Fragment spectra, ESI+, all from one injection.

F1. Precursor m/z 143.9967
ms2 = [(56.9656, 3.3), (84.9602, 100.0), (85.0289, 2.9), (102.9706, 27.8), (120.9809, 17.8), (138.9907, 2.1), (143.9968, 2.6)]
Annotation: Probably not a sample metabolite as such: calcium adduct ion, CaC4H5N2Na+. Estimated probability 0.80. tR 0.3 min.

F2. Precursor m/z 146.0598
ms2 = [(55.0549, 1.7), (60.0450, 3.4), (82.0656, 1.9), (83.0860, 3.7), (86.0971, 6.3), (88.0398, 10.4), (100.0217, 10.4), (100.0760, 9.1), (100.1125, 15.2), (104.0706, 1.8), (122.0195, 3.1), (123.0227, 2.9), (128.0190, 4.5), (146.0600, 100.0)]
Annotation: Composition C9H8NO+; not identified further. Possibly formed in the source. tR 0.6 min.

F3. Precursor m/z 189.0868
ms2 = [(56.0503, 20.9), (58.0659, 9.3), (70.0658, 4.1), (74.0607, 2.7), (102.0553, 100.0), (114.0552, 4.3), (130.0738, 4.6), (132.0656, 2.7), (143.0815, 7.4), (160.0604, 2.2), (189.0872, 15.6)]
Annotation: Tentatively 2-[3-(carboxymethyl)imidazolidin-1-yl]acetic acid, O=C(O)CN1CCN(CC(=O)O)C1 (C7H12N2O4, [M+H]+). Estimated probability 0.63. tR 0.6 min.
Possible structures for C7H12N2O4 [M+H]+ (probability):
- 2-[3-(carboxymethyl)imidazolidin-1-yl]acetic acid, O=C(O)CN1CCN(CC(=O)O)C1 (0.63)
- something else (0.37)
Fragment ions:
- 56.0503 C3H6N+
- 58.0659 C3H8N+
- 70.0658 C4H8N+
- 102.0553 C4H8NO2+ loss of C3H5NO2
- 114.0552 C5H8NO2+ loss of C2H5NO2
- 143.0815 C6H11N2O2+ loss of CH2O2
- 189.0872 C7H13N2O4+ precursor

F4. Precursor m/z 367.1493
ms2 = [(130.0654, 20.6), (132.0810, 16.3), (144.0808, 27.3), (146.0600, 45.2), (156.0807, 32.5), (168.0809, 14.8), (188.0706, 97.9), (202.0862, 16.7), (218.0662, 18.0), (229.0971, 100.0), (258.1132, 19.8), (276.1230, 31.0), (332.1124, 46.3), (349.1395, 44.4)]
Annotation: Likely 1-beta-D-Glucopyranosyl-L-tryptophan, NC(Cc1cn(C2OC(CO)C(O)C(O)C2O)c2ccccc12)C(=O)O or a close isomer (C17H22N2O7, [M+H]+). Estimated probability 0.85. tR 0.6 min.
Possible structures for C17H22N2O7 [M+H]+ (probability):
- Tryptophan 2-C-mannoside, NC(Cc1c(C2OC(CO)C(O)C(O)C2O)[nH]c2ccccc12)C(=O)O (0.30)
- 1-beta-D-Glucopyranosyl-L-tryptophan, NC(Cc1cn(C2OC(CO)C(O)C(O)C2O)c2ccccc12)C(=O)O (0.22)
- O=C(O)C1Cc2c([nH]c3ccccc23)C(C(O)C(O)C(O)C(O)CO)N1 (0.03)
- something else (0.45)
Fragment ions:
- 130.0654 C9H8N+
- 132.0810 C9H10N+
- 144.0808 C10H10N+
- 146.0600 C9H8NO+
- 156.0807 C11H10N+
- 168.0809 C12H10N+
- 188.0706 C11H10NO2+
- 202.0862 C12H12NO2+
- 218.0662 C8H12NO6+
- 229.0971 C13H13N2O2+
- 258.1132 C15H16NO3+
- 276.1230 C15H18NO4+ loss of C2H5NO3
- 349.1395 C17H21N2O6+ loss of H2O

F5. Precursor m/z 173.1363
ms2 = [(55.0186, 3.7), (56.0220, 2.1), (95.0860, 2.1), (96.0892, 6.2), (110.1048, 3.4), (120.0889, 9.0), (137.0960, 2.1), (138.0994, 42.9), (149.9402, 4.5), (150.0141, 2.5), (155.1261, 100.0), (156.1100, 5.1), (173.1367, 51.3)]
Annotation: Composition C9H18NO2+; not identified further. The selected precursor is its M+1 isotope peak. tR 1.0 min.

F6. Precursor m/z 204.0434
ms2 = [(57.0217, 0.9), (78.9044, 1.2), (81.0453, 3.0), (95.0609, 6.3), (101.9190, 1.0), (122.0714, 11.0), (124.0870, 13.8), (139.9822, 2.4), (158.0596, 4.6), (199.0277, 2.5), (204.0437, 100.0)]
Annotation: Likely formula C6H9N3O3S ([M+H]+, ion C6H10N3O3S+). Estimated probability 0.88. tR 2.3 min.
Fragment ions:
- 81.0453 C4H5N2+
- 95.0609 C5H7N2+
- 122.0714 C6H8N3+ loss of H2O3S
- 124.0870 C6H10N3+ loss of SO3
- 204.0437 C6H10N3O3S+ precursor

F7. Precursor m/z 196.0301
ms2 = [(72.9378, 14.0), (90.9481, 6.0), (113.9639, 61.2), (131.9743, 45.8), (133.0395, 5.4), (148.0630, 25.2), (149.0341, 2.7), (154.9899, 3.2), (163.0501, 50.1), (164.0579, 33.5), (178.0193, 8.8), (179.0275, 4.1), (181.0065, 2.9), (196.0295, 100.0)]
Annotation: Losses from the precursor: H2O to 178.0193. By mass alone: 163.0501 C8H7N2O2+, 133.0395 C7H5N2O+. tR 2.9 min.

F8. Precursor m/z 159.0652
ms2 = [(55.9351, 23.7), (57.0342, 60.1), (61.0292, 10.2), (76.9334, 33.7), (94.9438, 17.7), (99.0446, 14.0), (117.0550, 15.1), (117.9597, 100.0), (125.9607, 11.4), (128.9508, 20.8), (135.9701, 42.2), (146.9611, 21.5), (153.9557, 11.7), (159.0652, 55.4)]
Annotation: Likely formula C7H10O4 ([M+H]+, ion C7H11O4+). Some main peaks are unassigned, so the spectrum may be mixed. tR 3.0 min.

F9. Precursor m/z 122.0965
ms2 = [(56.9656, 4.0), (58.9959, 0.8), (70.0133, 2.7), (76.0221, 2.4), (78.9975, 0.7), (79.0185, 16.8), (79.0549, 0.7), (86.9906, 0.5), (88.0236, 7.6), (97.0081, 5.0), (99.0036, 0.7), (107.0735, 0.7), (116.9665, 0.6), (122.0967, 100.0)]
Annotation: Ion formula probably C8H12N+. The call may need more than this one scan. tR 3.2 min.

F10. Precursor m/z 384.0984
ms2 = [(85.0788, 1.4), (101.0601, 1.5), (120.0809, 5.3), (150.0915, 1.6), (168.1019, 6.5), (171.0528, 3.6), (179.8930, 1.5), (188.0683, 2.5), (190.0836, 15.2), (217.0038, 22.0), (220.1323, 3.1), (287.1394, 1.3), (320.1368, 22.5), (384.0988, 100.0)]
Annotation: [M+Na]+ of C17H19N3O4S, probably Omeprazole sulfone, COc1ccc2nc(S(=O)(=O)Cc3ncc(C)c(OC)c3C)[nH]c2c1. Class: Benzimidazoles. Estimated probability 0.87. tR 3.6 min.
Possible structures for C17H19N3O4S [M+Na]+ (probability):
- Omeprazole sulfone, COc1ccc2nc(S(=O)(=O)Cc3ncc(C)c(OC)c3C)[nH]c2c1 (0.87)
- something else (0.13)
Fragment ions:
- 101.0601 C5H9O2+
- 120.0809 C8H10N+
- 150.0915 C9H12NO+ from *Cc1ncc(C)c(OC)c1C
- 168.1019 C9H14NO2+
- 171.0528 C8H8N2NaO+
- 188.0683 C9H11NNaO2+
- 217.0038 C8H6N2NaO2S+
- 287.1394 C16H19N2O3+ loss of CNNaOS
- 320.1368 C17H19N3NaO2+ loss of O2S
- 384.0988 C17H19N3NaO4S+ precursor

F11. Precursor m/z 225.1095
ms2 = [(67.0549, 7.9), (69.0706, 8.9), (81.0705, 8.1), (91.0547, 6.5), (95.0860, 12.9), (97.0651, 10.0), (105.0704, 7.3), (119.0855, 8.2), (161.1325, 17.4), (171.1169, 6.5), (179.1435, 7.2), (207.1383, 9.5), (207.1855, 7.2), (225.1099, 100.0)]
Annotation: Composition C10H18NaO4+; not identified further. Another ion of the same compound would help confirm this. Estimated probability 0.98. tR 3.7 min.
Fragment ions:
- 67.0549 C5H7+
- 69.0706 C5H9+
- 81.0705 C6H9+
- 91.0547 C7H7+
- 95.0860 C7H11+
- 97.0651 C6H9O+
- 105.0704 C8H9+
- 119.0855 C9H11+
- 225.1099 C10H18NaO4+ precursor

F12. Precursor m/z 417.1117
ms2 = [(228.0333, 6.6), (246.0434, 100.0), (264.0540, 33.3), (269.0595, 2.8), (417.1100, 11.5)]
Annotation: Candidate ion formulas, none certain: C20H21N2O6S+ 0.34. tR 3.8 min.

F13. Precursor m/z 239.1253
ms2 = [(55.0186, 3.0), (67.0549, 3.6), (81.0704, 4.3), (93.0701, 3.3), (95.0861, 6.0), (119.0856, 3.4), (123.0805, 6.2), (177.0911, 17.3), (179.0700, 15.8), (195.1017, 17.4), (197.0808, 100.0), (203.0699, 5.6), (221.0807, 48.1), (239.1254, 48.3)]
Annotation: Ion formula probably C11H20NaO4+. The call may need more than this one scan. Some main peaks are unassigned, so the spectrum may be mixed. tR 4.2 min.

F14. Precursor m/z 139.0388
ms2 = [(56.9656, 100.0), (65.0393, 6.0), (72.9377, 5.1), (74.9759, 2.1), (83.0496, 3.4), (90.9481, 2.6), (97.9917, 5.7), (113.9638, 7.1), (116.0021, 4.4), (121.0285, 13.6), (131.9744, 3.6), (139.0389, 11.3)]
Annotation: Likely formula C7H6O3 ([M+H]+, ion C7H7O3+). Some main peaks are unassigned, so the spectrum may be mixed. tR 4.5 min.

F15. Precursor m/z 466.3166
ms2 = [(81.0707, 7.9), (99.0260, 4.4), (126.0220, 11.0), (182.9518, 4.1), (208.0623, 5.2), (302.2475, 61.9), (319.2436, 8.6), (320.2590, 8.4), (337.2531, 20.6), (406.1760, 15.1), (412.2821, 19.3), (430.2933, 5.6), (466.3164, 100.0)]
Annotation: [M+H]+ of C26H43NO6; a weak lead is glycocholic acid, CC(CCC(=O)NCC(=O)O)C1CCC2C3C(O)CC4CC(O)CCC4(C)C3CC(O)C12C or something close to it. Estimated probability 0.56. tR 4.5 min.
Possible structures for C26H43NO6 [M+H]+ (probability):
- glycocholic acid, CC(CCC(=O)NCC(=O)O)C1CCC2C3C(O)CC4CC(O)CCC4(C)C3CC(O)C12C (0.10)
- CC(CCC(=O)NCC(=O)O)C1CCC2C3(O)CCC4CC(O)CCC4(C)C3CC(O)C12C (0.05)
- CC(CCC(=O)O)C1CCC2C3C(O)CC4CC(OC(=O)CN)CCC4(C)C3CC(O)C12C (0.04)
- CC(CCC(=O)NCC(=O)O)C1CCC2C3CC(O)C4C(O)CCCC4(C)C3CC(O)C12C (0.04)
- CC(CCC(=O)NCC(=O)O)C1CCC2C3CC(O)C4CC(O)CCC4(C)C3CC(O)C12C (0.04)
- something else (0.73)
Fragment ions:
- 81.0707 C6H9+
- 302.2475 C20H32NO+
- 319.2436 C24H31+
- 320.2590 C20H34NO2+
- 337.2531 C24H33O+
- 412.2821 C23H40O6+•
- 466.3164 C26H44NO6+ precursor

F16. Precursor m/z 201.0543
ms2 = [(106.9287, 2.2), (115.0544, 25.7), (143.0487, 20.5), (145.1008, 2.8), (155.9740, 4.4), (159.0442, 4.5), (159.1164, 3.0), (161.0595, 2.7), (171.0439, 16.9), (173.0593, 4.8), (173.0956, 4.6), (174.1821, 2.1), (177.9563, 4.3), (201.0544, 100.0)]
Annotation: Composition C12H9O3+; not identified further. This scan alone may not settle the call. Estimated probability 0.98. tR 5.4 min.
Possible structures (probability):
- Piperic Acid, O=C(O)C=CC=Cc1ccc2c(c1)OCO2 as [M+H-H2O]+ (0.30)
- 4-(1,3-benzodioxol-5-ylmethylidene)cyclobut-2-en-1-one, O=C1C=CC1=Cc1ccc2c(c1)OCO2 as [M+H]+ (0.06)
- something else (0.64)
Fragment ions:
- 115.0544 C9H7+ loss of C3H2O3
- 143.0487 C10H7O+ loss of C2H2O2
- 159.0442 C10H7O2+ loss of C2H2O
- 171.0439 C11H7O2+ loss of CH2O
- 173.0593 C11H9O2+ loss of CO
- 201.0544 C12H9O3+ precursor

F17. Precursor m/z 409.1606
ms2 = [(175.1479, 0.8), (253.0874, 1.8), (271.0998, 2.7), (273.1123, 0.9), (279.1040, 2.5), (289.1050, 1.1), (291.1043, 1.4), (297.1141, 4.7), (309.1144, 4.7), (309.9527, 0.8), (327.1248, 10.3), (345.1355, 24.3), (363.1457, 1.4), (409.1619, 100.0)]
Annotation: Ion formula probably C22H26NaO6+. This scan alone may not settle the call. tR 5.6 min.

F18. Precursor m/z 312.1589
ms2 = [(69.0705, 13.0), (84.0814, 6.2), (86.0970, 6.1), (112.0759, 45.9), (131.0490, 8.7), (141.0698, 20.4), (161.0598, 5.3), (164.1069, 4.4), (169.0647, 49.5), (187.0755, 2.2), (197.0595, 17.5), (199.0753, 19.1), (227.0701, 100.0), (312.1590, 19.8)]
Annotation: [M+H]+ of C19H21NO3, probably Piperettine, O=C(C=CC=CC=Cc1ccc2c(c1)OCO2)N1CCCCC1. Estimated probability 0.72. tR 5.8 min.
Possible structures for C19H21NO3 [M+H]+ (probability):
- Piperettine, O=C(C=CC=CC=Cc1ccc2c(c1)OCO2)N1CCCCC1 (0.72)
- something else (0.28)
Fragment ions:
- 69.0705 C5H9+
- 84.0814 C5H10N+ tetrahydropyridinium (piperidine type)
- 86.0970 C5H12N+ from *N1CCCCC1
- 112.0759 C6H10NO+ from *C(=O)N1CCCCC1
- 131.0490 C9H7O+
- 141.0698 C11H9+
- 161.0598 C10H9O2+
- 164.1069 C10H14NO+ from *C=CC=CC(=O)N1CCCCC1
- 169.0647 C12H9O+
- 197.0595 C13H9O2+
- 199.0753 C13H11O2+ from *C=CC=CC=Cc1ccc2c(c1)OCO2
- 227.0701 C14H11O3+ from *C(=O)C=CC=CC=Cc1ccc2c(c1)OCO2
- 312.1590 C19H22NO3+ precursor

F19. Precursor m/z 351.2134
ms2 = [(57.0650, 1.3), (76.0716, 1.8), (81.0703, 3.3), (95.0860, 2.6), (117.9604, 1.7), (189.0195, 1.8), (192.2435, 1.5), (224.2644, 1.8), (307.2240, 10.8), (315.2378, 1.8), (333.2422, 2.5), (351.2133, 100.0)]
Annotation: Ion formula probably C18H32NaO5+. Estimated probability 0.50. tR 6.0 min.
Fragment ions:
- 81.0703 C6H9+
- 95.0860 C7H11+
- 307.2240 C17H32NaO3+ loss of CO2
- 351.2133 C18H32NaO5+ precursor

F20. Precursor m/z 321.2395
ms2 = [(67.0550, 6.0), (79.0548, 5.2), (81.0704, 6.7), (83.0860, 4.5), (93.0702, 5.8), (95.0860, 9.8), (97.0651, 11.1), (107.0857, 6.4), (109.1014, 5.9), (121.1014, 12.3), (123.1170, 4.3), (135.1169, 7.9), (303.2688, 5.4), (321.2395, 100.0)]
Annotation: Ion formula probably C18H34NaO3+. Estimated probability 0.55. tR 6.9 min.
Fragment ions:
- 67.0550 C5H7+
- 79.0548 C6H7+
- 81.0704 C6H9+
- 83.0860 C6H11+
- 93.0702 C7H9+
- 95.0860 C7H11+
- 97.0651 C6H9O+
- 107.0857 C8H11+
- 109.1014 C8H13+
- 121.1014 C9H13+
- 123.1170 C9H15+
- 135.1169 C10H15+
- 321.2395 C18H34NaO3+ precursor

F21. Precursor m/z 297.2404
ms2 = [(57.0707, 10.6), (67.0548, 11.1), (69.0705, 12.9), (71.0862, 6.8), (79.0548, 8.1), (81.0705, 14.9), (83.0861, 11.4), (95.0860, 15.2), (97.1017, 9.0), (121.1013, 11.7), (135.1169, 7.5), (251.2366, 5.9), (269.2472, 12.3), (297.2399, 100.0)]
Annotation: Losses from the precursor: CO to 269.2472, CH2O2 to 251.2366. By mass alone: 97.1017 C7H13+, 95.0860 C7H11+, 83.0861 C6H11+, 81.0705 C6H9+, 79.0548 C6H7+, 71.0862 C5H11+, 69.0705 C5H9+, 67.0548 C5H7+. tR 7.1 min.

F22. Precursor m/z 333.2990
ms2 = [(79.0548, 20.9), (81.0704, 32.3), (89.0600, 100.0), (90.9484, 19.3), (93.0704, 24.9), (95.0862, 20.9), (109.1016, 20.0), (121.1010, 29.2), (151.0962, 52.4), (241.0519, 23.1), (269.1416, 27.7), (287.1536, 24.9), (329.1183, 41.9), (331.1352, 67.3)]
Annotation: Likely formula C19H40O4 ([M+H]+, ion C19H41O4+). Class: Organooxygen compounds. This scan alone may not settle the call. Estimated probability 0.87. tR 7.4 min.
Possible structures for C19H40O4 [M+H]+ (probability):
- 2-[2-(2-tridecoxyethoxy)ethoxy]ethanol, CCCCCCCCCCCCCOCCOCCOCCO (0.41)
- something else (0.59)
Fragment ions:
- 79.0548 C6H7+
- 81.0704 C6H9+
- 93.0704 C7H9+
- 95.0862 C7H11+
- 109.1016 C8H13+
- 121.1010 C9H13+
- 151.0962 C6H15O4+

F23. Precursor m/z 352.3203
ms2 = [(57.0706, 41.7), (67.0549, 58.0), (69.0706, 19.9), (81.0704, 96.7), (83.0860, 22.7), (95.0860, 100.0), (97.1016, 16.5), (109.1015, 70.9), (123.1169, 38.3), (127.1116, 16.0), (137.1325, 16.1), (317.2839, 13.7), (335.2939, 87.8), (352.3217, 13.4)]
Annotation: A weak lead: FA 22:3, C22H38O2, [M+NH4]+. Estimated probability 0.51. tR 7.5 min.
Fragment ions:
- 57.0706 C4H9+
- 67.0549 C5H7+
- 69.0706 C5H9+
- 81.0704 C6H9+
- 83.0860 C6H11+
- 95.0860 C7H11+
- 97.1016 C7H13+
- 109.1015 C8H13+
- 123.1169 C9H15+
- 127.1116 C8H15O+
- 137.1325 C10H17+
- 317.2839 C22H37O+ loss of H2O + NH3
- 352.3217 C22H42NO2+ precursor

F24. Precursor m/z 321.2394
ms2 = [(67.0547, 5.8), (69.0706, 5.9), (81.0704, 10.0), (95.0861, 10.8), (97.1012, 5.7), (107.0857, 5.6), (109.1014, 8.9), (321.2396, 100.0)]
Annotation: [M+Na]+ of C18H34O3; a weak lead is 5-Ketostearic acid, CCCCCCCCCCCCCC(=O)CCCC(=O)O or something close to it. Another ion of the same compound would help confirm this. Estimated probability 0.55. tR 7.6 min.
Fragment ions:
- 67.0547 C5H7+
- 69.0706 C5H9+
- 81.0704 C6H9+
- 95.0861 C7H11+
- 97.1012 C7H13+
- 107.0857 C8H11+
- 109.1014 C8H13+
- 321.2396 C18H34NaO3+ precursor

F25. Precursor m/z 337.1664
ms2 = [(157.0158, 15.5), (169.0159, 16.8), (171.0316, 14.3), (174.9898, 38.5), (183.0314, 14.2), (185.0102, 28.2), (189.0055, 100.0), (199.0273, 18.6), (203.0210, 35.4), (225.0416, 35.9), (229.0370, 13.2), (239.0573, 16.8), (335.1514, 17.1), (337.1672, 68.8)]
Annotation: Likely metal adduct ion. Estimated probability 0.88. tR 7.9 min.

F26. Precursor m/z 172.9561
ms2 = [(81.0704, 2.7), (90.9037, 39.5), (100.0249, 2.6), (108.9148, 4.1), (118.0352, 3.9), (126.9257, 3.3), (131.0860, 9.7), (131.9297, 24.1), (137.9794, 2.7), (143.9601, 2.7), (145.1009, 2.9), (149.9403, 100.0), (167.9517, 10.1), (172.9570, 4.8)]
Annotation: Likely inorganic or metal-containing ion. Estimated probability 0.80. tR 8.3 min.

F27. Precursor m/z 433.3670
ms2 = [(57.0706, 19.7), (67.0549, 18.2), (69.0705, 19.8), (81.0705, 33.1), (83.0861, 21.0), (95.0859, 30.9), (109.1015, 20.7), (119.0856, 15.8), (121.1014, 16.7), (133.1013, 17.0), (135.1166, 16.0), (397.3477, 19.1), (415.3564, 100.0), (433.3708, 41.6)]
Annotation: Composition C28H49O3+; not identified further. Estimated probability 0.99. tR 8.3 min.
Fragment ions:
- 57.0706 C4H9+
- 67.0549 C5H7+
- 69.0705 C5H9+
- 81.0705 C6H9+
- 83.0861 C6H11+
- 95.0859 C7H11+
- 109.1015 C8H13+
- 119.0856 C9H11+
- 121.1014 C9H13+
- 133.1013 C10H13+
- 135.1166 C10H15+
- 397.3477 C28H45O+ loss of 2 H2O
- 433.3708 C28H49O3+ precursor

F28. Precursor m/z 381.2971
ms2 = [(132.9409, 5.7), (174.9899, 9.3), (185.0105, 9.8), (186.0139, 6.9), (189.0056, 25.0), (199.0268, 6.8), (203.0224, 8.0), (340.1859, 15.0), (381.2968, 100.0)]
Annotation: Composition C21H42NaO4+; not identified further. Another ion of the same compound would help confirm this. tR 8.3 min.

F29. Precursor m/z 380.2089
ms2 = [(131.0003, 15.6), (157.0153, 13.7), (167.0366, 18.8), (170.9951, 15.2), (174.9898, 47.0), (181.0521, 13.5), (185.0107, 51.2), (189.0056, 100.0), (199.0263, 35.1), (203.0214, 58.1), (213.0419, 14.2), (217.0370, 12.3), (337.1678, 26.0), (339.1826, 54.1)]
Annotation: Likely metal adduct ion. Estimated probability 0.87. tR 8.3 min.

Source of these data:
Sample origin: Homo sapiens
MS platform: Q Exactive
Extract: methanol-water (4:1)
Method: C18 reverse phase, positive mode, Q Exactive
Material: blood plasma
Clinical group: healthy
Dataset: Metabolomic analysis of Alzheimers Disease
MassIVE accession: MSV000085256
